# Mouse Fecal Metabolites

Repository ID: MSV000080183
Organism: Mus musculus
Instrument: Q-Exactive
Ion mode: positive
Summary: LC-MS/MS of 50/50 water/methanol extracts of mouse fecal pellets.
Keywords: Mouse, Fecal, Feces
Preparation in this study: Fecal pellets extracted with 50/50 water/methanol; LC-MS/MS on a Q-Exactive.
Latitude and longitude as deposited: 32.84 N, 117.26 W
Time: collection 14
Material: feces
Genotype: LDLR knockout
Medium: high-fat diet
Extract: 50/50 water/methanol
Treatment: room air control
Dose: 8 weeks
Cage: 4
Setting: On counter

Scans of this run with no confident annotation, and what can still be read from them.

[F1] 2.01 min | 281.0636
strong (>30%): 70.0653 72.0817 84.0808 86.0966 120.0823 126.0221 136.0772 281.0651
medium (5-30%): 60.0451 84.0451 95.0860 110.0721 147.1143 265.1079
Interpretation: Tentative composition C12H10N4NaO3+. This ion alone may not settle the call.

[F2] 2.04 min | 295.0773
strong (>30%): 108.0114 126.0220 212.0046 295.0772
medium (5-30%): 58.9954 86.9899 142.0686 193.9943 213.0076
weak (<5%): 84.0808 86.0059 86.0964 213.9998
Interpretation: C10H19N2O4S2+; most likely C10H18N2O4S2 as [M+H]+. No structure assigned. Class: Carboxylic acids and derivatives. Estimated probability 0.81.
Fragment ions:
  295.0772: C10H19N2O4S2+ precursor
  213.9998: C8H8NO2S2+ (C2H11NO2 lost)
  212.0046: C5H10NO4S2+ (C5H9N lost)
  193.9943: C5H8NO3S2+
  142.0686: C7H12NS+
  126.0220: C2H8NO3S+
  108.0114: C2H6NO2S+
  86.9899: C3H3OS+
  86.0059: C3H4NS+
  84.0808: C5H10N+
  58.9954: C2H3S+
Possible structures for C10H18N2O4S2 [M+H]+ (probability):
  CCC(C)C1=NC(C(=O)NCCS(=O)(=O)O)CS1 (48%)
  none of these (52%)

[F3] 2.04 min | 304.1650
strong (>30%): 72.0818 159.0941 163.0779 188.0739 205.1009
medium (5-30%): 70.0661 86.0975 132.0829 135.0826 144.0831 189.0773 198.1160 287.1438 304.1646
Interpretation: Tentative composition C16H22N3O3+. A better scan would help confirm this. Much of the strong signal is not assigned to this ion.

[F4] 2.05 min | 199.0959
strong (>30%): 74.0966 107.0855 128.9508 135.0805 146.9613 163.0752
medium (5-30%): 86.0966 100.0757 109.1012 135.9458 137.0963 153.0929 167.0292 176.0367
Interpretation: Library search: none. No formula scored well. Precursor loses 2 H2O to 163.0752, CH2O2 + H2O to 135.0805. By mass alone: 109.1012 C8H13+, 107.0855 C8H11+.

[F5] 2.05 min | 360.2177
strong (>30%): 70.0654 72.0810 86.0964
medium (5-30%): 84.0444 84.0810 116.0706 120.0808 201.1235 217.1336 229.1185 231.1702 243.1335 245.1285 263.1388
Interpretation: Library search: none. No formula scored well. By mass alone: 120.0808 C8H10N+, 116.0706 C5H10NO2+, 86.0964 C5H12N+, 84.0810 C5H10N+, 84.0444 C4H6NO+, 72.0810 C4H10N+, 70.0654 C4H8N+.

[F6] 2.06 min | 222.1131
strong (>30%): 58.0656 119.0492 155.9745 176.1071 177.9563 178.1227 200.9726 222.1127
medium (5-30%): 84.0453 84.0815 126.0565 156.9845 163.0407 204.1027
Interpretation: Tentative composition C12H16NO3+. Estimated probability 0.54.
Fragment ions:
  222.1127: C12H16NO3+ precursor
  204.1027: C12H14NO2+ (H2O lost)
  178.1227: C11H16NO+ (CO2 lost)
  176.1071: C11H14NO+ (CH2O2 lost)
  119.0492: C8H7O+
  84.0815: C5H10N+
  84.0453: C4H6NO+
  58.0656: C3H8N+

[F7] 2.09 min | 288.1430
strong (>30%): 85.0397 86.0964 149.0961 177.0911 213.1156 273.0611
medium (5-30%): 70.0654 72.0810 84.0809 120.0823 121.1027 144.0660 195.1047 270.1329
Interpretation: Tentative composition C13H22NO6+. Estimated probability 0.74.
Fragment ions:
  270.1329: C13H20NO5+ (H2O lost)
  177.0911: C11H13O2+
  149.0961: C10H13O+
  144.0660: C6H10NO3+
  86.0964: C5H12N+
  84.0809: C5H10N+
  72.0810: C4H10N+
  70.0654: C4H8N+

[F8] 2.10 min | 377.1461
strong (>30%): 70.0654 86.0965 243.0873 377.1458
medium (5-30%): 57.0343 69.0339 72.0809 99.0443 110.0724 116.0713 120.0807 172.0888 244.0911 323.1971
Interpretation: [M+H]+ of C17H20N4O6, probably Riboflavin, Cc1cc2nc3c(=O)[nH]c(=O)nc-3n(CC(O)C(O)C(O)CO)c2cc1C. Class: Pteridines and derivatives. Estimated probability 0.82.
Fragment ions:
  377.1458: C17H21N4O6+ precursor
  120.0807: C8H10N+
  116.0713: C5H10NO2+
  99.0443: C5H7O2+
  86.0965: C5H12N+
  72.0809: C4H10N+
  70.0654: C4H8N+
  69.0339: C4H5O+
  57.0343: C3H5O+
Possible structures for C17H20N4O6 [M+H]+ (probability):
  Riboflavin, Cc1cc2nc3c(=O)[nH]c(=O)nc-3n(CC(O)C(O)C(O)CO)c2cc1C (82%)
  Cc1cc2nc3[nH]c(=O)n(CC(O)C(O)C(O)CO)c(=O)c3nc2cc1C (4%)
  none of these (14%)

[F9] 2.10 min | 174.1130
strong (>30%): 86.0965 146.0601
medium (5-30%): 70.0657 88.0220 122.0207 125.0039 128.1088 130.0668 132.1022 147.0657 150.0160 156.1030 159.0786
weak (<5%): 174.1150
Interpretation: C8H16NO3+; most likely C8H15NO3 as [M+H]+. No structure assigned.

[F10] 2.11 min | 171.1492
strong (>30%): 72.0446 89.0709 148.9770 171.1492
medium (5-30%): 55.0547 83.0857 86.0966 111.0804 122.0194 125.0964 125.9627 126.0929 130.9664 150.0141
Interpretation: Tentatively 3-Cyclohexyl-1,1-dimethylurea, CN(C)C(=O)NC1CCCCC1 (C9H18N2O, [M+H]+). Estimated probability 0.61.
Fragment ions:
  171.1492: C9H19N2O+ precursor
  125.0964: C8H13O+ (CH6N2 lost)
  111.0804: C7H11O+ (C2H8N2 lost)
  89.0709: C3H9N2O+ (C6H10 lost)
  86.0966: C5H12N+ (C4H7NO lost)
  83.0857: C6H11+ (C3H8N2O lost)
  72.0446: C3H6NO+ (C6H13N lost)
  55.0547: C4H7+
Possible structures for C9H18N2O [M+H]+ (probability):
  3-Cyclohexyl-1,1-dimethylurea, CN(C)C(=O)NC1CCCCC1 (61%)
  none of these (39%)

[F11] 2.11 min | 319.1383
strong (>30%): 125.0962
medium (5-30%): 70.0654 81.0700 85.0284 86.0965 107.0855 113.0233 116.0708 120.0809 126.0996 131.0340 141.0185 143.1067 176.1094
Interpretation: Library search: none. No formula scored well. Precursor loses C6H8O6 to 143.1067. By mass alone: 120.0809 C8H10N+, 116.0708 C5H10NO2+, 113.0233 C5H5O3+, 107.0855 C8H11+, 86.0965 C5H12N+, 85.0284 C4H5O2+, 81.0700 C6H9+, 70.0654 C4H8N+.

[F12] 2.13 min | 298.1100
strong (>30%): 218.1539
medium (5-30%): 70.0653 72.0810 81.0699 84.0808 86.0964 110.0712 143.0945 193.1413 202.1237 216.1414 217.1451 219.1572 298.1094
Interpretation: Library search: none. Tentative formulas, best first: C14H20NO4S+ (score 0.49, explains 66%). Precursor loses SO3 to 218.1539. By mass alone: 86.0964 C5H12N+, 84.0808 C5H10N+, 81.0699 C6H9+, 72.0810 C4H10N+, 70.0653 C4H8N+.

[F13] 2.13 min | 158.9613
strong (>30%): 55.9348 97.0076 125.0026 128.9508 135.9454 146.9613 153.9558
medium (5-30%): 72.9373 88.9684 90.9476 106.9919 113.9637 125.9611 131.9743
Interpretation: Likely inorganic or metal-containing ion. Estimated probability 0.80.

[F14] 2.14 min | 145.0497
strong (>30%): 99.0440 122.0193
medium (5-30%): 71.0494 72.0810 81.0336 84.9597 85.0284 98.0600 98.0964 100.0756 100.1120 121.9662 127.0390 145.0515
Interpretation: Composition C6H9O4+; not identified further. Much of the strong signal is not assigned to this ion.

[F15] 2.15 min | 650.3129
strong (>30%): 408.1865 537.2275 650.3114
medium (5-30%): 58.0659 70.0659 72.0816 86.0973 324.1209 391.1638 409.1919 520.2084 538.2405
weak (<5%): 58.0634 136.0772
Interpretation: C27H45N7NaO10+; most likely C27H45N7O10 as [M+Na]+. No structure assigned. Class: Carboxylic acids and derivatives. This ion alone may not settle the call. Estimated probability 0.86.
Fragment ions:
  650.3114: C27H45N7NaO10+ precursor
  391.1638: C18H23N4O6+
  86.0973: C5H12N+
  72.0816: C4H10N+
  70.0659: C4H8N+
  58.0659: C3H8N+

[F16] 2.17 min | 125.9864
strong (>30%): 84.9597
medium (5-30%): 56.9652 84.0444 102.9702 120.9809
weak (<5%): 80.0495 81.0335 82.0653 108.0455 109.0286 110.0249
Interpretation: Reads as calcium adduct ion (CaC3H4NO2+). Estimated probability 0.65.

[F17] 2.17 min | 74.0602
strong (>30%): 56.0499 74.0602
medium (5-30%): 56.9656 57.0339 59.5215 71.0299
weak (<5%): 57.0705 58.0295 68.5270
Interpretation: C3H8NO+; most likely C3H7NO as [M+H]+. No structure assigned. Estimated probability 0.98.
Fragment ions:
  74.0602: C3H8NO+ precursor
  58.0295: C2H4NO+ (CH4 lost)
  57.0339: C3H5O+ (NH3 lost)
  56.0499: C3H6N+ (H2O lost)
Possible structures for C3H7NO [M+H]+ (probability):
  Aminoacetone, CC(=O)CN (26%)
  Propanamide, CCC(N)=O (4%)
  3-Aminopropanal, NCCC=O (3%)
  none of these (67%)

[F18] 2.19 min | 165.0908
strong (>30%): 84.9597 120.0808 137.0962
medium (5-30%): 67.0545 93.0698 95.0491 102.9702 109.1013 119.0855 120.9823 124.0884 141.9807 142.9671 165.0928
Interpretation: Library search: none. No formula scored well. Precursor loses CO to 137.0962. By mass alone: 120.0808 C8H10N+, 119.0855 C9H11+, 109.1013 C8H13+, 93.0698 C7H9+, 67.0545 C5H7+.

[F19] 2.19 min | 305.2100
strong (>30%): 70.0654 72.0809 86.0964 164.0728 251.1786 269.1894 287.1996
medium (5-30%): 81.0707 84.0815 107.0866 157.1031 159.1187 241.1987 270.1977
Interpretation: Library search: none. No formula scored well. Precursor loses H2O to 287.1996, 2 H2O to 269.1894, 3 H2O to 251.1786. By mass alone: 107.0866 C8H11+, 86.0964 C5H12N+, 84.0815 C5H10N+, 81.0707 C6H9+, 72.0809 C4H10N+, 70.0654 C4H8N+.

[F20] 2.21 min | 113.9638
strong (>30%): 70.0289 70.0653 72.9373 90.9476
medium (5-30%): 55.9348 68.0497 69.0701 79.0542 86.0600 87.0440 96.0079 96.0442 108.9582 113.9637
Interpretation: Reads as iron adduct ion (FeC2H4NO+). Estimated probability 0.97.

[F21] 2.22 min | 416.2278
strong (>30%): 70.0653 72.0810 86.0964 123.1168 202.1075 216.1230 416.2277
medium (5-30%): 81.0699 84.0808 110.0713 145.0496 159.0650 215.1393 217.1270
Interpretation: Tentative composition C21H30N5O4+. A better scan would help confirm this. Estimated probability 0.67.
Fragment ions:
  416.2277: C21H30N5O4+ precursor
  215.1393: C10H19N2O3+
  159.0650: C7H11O4+
  145.0496: C6H9O4+
  123.1168: C9H15+
  110.0713: C5H8N3+
  86.0964: C5H12N+
  84.0808: C5H10N+
  81.0699: C6H9+
  72.0810: C4H10N+
  70.0653: C4H8N+

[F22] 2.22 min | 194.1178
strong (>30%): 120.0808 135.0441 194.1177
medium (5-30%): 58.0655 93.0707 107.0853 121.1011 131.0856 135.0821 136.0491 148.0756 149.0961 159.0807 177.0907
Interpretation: C11H16NO2+; most likely C11H15NO2 as [M+H]+. No structure assigned. Estimated probability 0.82.
Fragment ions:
  194.1177: C11H16NO2+ precursor
  177.0907: C11H13O2+ (NH3 lost)
  159.0807: C11H11O+ (H2O + NH3 lost)
  149.0961: C10H13O+ (CH3NO lost)
  148.0756: C9H10NO+ (C2H6O lost)
  135.0441: C8H7O2+ (C3H9N lost)
  131.0856: C10H11+ (CH5NO2 lost)
  121.1011: C9H13+ (C2H3NO2 lost)
  120.0808: C8H10N+ (C3H6O2 lost)
  107.0853: C8H11+ (C3H5NO2 lost)
  93.0707: C7H9+
  58.0655: C3H8N+

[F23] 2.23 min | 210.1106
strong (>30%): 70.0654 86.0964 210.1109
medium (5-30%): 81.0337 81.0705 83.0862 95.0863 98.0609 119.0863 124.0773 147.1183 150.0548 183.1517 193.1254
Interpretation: C11H16NO3+; most likely C11H15NO3 as [M+H]+. No structure assigned. Estimated probability 0.75.
Fragment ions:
  210.1109: C11H16NO3+ precursor
  150.0548: C8H8NO2+ (C3H8O lost)
  119.0863: C9H11+ (C2H5NO3 lost)
  98.0609: C5H8NO+
  95.0863: C7H11+
  86.0964: C5H12N+
  83.0862: C6H11+
  81.0705: C6H9+
  81.0337: C5H5O+
  70.0654: C4H8N+

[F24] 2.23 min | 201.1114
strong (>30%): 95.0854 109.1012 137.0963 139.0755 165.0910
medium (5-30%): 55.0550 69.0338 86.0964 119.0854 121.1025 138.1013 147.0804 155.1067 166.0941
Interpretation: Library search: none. No formula scored well. Precursor loses 2 H2O to 165.0910, CH2O2 to 155.1067, 3 H2O to 147.0804, CH2O2 + H2O to 137.0963. By mass alone: 109.1012 C8H13+, 95.0854 C7H11+, 55.0550 C4H7+.

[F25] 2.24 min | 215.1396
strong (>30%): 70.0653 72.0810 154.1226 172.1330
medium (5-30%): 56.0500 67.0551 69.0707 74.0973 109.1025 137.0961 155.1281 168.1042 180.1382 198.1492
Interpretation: Likely Dethiobiotin, CC1NC(=O)NC1CCCCCC(=O)O or a close isomer (C10H18N2O3, [M+H]+). A better scan would help confirm this. Estimated probability 0.76.
Fragment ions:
  172.1330: C9H18NO2+ (HNCO lost)
  154.1226: C9H16NO+ (CH3NO2 lost)
  137.0961: C9H13O+ (CH6N2O2 lost)
  74.0973: C4H12N+
  72.0810: C4H10N+
  70.0653: C4H8N+
  69.0707: C5H9+
  67.0551: C5H7+
  56.0500: C3H6N+
Possible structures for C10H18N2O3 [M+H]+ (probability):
  Dethiobiotin, CC1NC(=O)NC1CCCCCC(=O)O (43%)
  none of these (57%)

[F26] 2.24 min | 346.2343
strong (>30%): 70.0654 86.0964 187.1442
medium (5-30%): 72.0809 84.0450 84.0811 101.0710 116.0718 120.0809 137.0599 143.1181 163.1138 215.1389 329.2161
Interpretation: [M+H]+ of C16H31N3O5; a weak lead is Thr-Leu-Ile, CCC(C)C(NC(=O)C(CC(C)C)NC(=O)C(N)C(C)O)C(=O)O or something close to it. Class: Polypeptides. Estimated probability 0.52.
Fragment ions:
  215.1389: C10H19N2O3+
  187.1442: C9H19N2O2+
  143.1181: C7H15N2O+
  137.0599: C8H9O2+
  120.0809: C8H10N+
  116.0718: C5H10NO2+
  101.0710: C4H9N2O+
  86.0964: C5H12N+
  84.0811: C5H10N+
  84.0450: C4H6NO+
  72.0809: C4H10N+
  70.0654: C4H8N+
Possible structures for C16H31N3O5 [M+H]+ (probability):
  Thr-Ile-Ile, CCC(C)C(NC(=O)C(NC(=O)C(N)C(C)O)C(C)CC)C(=O)O (18%)
  Thr-Leu-Ile, CCC(C)C(NC(=O)C(CC(C)C)NC(=O)C(N)C(C)O)C(=O)O (5%)
  Thr-Ile-Leu, CCC(C)C(NC(=O)C(N)C(C)O)C(=O)NC(CC(C)C)C(=O)O (4%)
  none of these (73%)

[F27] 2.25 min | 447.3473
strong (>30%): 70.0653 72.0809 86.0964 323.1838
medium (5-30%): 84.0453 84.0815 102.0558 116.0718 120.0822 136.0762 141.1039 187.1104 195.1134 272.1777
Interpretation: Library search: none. No formula scored well. By mass alone: 116.0718 C5H10NO2+, 102.0558 C4H8NO2+, 86.0964 C5H12N+, 84.0815 C5H10N+, 84.0453 C4H6NO+, 72.0809 C4H10N+, 70.0653 C4H8N+.

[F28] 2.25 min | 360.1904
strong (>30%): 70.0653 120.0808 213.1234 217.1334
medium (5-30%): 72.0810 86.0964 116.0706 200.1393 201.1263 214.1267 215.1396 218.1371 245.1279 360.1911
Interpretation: Likely Phe-Pro-Pro, NC(Cc1ccccc1)C(=O)N1CCCC1C(=O)N1CCCC1C(=O)O or a close isomer (C19H25N3O4, [M+H]+). Class: Polypeptides. Estimated probability 0.73.
Fragment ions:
  360.1911: C19H26N3O4+ precursor
  245.1279: C14H17N2O2+
  217.1334: C13H17N2O+
  215.1396: C10H19N2O3+
  213.1234: C10H17N2O3+
  200.1393: C9H18N3O2+
  120.0808: C8H10N+
  116.0706: C5H10NO2+
  86.0964: C5H12N+
  72.0810: C4H10N+
  70.0653: C4H8N+
Possible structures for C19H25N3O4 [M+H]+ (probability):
  Phe-Pro-Pro, NC(Cc1ccccc1)C(=O)N1CCCC1C(=O)N1CCCC1C(=O)O (73%)
  none of these (27%)

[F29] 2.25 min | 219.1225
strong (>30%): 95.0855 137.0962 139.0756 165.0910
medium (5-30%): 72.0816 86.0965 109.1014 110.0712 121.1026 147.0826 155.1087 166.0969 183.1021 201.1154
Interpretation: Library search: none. No formula scored well. Precursor loses 2 H2O to 183.1021, 3 H2O to 165.0910. By mass alone: 109.1014 C8H13+, 95.0855 C7H11+, 86.0965 C5H12N+, 72.0816 C4H10N+.
